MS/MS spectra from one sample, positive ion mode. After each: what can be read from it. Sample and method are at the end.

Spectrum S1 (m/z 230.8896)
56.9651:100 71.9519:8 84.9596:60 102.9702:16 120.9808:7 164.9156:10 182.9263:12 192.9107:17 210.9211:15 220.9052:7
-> Reads as inorganic or metal-containing ion. Eluted at 64 s.

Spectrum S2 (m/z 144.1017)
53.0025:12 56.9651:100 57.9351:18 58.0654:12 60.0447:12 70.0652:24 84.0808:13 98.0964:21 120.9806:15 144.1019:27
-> Tentative composition C7H14NO2+. Eluted at 99 s.

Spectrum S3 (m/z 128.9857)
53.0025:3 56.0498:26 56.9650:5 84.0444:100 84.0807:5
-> Unknown. Eluted at 90 s.

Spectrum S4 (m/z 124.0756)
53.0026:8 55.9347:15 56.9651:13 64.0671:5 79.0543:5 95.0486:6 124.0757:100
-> Tentative composition C7H10NO+. Eluted at 142 s.

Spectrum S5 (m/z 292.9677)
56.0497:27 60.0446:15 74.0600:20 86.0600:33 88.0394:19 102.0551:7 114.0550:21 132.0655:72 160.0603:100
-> Low-mass fragments fit 88.0394 C3H6NO2+, 86.0600 C4H8NO+, 74.0600 C3H8NO+, 60.0446 C2H6NO+, 56.0497 C3H6N+. Eluted at 87 s.

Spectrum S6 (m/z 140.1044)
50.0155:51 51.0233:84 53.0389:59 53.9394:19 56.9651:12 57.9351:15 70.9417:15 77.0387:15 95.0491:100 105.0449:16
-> Ion formula C6H15NNaO+; adduct and structure open. Another ion of the same compound would help confirm this. Eluted at 116 s.

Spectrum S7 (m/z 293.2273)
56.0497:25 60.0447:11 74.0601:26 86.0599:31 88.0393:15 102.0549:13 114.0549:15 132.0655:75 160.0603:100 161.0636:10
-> Low-mass fragments fit 88.0393 C3H6NO2+, 86.0599 C4H8NO+, 74.0601 C3H8NO+, 60.0447 C2H6NO+, 56.0497 C3H6N+. Eluted at 86 s.

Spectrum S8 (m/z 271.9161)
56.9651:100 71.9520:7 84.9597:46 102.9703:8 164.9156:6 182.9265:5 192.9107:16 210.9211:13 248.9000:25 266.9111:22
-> Reads as inorganic or metal-containing ion. Eluted at 63 s.

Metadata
Organism: Homo sapiens
Mass spectrometer: Q Exactive
Material: plasma
Clinical group: first episode psychosis
Dataset: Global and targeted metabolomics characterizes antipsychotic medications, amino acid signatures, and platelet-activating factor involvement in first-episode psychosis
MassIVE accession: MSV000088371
